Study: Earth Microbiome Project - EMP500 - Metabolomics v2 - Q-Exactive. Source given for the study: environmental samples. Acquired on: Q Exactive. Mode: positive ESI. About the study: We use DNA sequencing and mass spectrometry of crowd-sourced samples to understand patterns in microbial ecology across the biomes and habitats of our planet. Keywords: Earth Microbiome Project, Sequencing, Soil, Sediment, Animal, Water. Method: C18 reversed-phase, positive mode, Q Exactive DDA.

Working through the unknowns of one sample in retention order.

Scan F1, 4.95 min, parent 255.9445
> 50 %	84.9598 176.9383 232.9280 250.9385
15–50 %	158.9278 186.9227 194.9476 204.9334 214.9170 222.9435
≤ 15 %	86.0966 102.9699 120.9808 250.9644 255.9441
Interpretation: Reads as inorganic or metal-containing ion. Estimated probability 0.80.

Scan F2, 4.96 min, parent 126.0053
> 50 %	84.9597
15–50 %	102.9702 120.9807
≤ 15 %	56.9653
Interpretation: Reads as inorganic or metal-containing ion. Estimated probability 0.80.

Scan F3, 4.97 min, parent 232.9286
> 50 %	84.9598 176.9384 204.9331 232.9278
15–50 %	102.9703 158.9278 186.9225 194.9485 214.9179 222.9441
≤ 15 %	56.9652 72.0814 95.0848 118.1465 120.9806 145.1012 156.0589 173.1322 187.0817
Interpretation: Reads as inorganic or metal-containing ion. Estimated probability 0.80.

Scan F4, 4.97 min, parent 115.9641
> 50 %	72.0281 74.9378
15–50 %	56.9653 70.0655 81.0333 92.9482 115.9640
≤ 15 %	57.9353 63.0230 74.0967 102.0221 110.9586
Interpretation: Reads as inorganic or metal-containing ion. This scan alone may not settle the call. Estimated probability 0.78.

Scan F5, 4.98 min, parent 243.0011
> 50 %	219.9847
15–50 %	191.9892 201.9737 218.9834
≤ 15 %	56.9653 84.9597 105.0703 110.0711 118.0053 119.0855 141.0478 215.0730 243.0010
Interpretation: Reads as inorganic or metal-containing ion. Estimated probability 0.80.

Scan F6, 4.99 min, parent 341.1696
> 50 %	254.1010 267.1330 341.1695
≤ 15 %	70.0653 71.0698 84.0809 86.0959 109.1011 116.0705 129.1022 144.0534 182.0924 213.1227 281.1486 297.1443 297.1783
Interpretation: Small ions: 109.1011 C8H13+, 70.0653 C4H8N+.

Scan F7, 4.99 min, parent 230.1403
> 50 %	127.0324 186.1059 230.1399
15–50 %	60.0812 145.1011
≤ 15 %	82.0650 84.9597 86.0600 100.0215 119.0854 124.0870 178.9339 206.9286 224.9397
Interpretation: Best ion formula, uncertain: C12H16N5+. This spectrum alone may not be enough to confirm it.

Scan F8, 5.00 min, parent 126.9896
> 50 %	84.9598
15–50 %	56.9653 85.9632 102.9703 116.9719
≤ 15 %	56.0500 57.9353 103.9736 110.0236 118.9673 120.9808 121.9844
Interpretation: Reads as inorganic or metal-containing ion. Estimated probability 0.80.

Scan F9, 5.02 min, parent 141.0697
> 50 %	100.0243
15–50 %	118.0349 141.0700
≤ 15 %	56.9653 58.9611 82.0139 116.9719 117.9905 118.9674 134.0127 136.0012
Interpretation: Best ion formula, uncertain: C11H9+. Possibly formed in the source. Some main peaks are unassigned, so the spectrum may be mixed.

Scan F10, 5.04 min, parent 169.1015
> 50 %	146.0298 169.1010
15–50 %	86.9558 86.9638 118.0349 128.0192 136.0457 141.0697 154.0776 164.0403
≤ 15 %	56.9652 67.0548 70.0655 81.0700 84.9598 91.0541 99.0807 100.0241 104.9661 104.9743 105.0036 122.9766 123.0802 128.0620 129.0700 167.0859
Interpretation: Best ion formula, uncertain: C13H13+. This scan alone may not settle the call. Some main peaks are unassigned, so the spectrum may be mixed.

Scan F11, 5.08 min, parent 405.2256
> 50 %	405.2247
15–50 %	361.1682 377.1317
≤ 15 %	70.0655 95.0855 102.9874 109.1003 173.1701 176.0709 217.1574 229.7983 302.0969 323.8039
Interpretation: Small ions: 95.0855 C7H11+, 70.0655 C4H8N+. Often a marker: 70.0655 (proline immonium); isomers are possible.

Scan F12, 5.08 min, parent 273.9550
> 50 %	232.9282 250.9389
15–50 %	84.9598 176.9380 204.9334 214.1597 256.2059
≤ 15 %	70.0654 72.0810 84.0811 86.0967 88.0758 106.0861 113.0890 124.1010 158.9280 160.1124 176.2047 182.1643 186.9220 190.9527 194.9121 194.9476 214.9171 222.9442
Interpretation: Reads as inorganic or metal-containing ion. Estimated probability 0.80.

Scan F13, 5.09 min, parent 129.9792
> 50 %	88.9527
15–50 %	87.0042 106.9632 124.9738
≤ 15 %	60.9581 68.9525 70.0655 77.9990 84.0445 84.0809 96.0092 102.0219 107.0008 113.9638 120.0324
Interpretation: No annotation.

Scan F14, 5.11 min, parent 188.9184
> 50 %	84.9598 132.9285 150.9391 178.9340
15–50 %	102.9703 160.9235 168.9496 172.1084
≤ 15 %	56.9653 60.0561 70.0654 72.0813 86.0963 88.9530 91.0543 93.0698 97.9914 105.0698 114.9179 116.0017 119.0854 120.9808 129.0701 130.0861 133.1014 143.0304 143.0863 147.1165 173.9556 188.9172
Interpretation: Reads as inorganic or metal-containing ion. Estimated probability 0.80.

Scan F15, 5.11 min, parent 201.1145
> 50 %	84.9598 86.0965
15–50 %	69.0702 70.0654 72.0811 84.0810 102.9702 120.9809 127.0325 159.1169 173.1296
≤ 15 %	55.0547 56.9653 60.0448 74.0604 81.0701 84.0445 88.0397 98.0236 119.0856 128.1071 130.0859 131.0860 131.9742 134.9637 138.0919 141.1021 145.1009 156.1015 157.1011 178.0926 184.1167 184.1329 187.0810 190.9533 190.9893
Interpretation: Small ions: 159.1169 C12H15+, 157.1011 C12H13+, 145.1009 C11H13+, 138.0919 C8H12NO+, 131.0860 C10H11+, 86.0965 C5H12N+, 84.0810 C5H10N+, 81.0701 C6H9+, 72.0811 C4H10N+, 70.0654 C4H8N+, 69.0702 C5H9+, 55.0547 C4H7+. Often a marker: 86.0965 (leucine or isoleucine immonium), 84.0810 (lysine or pipecolate immonium), 70.0654 (proline immonium); isomers are possible.

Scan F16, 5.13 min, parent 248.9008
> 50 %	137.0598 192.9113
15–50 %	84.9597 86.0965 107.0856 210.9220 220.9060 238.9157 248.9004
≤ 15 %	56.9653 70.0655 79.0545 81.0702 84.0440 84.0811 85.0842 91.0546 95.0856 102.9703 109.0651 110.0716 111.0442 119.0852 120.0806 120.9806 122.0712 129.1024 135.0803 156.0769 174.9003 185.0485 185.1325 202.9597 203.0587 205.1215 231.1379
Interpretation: Mass differences fit CO to 220.9060, C2H2O3 to 174.9003.
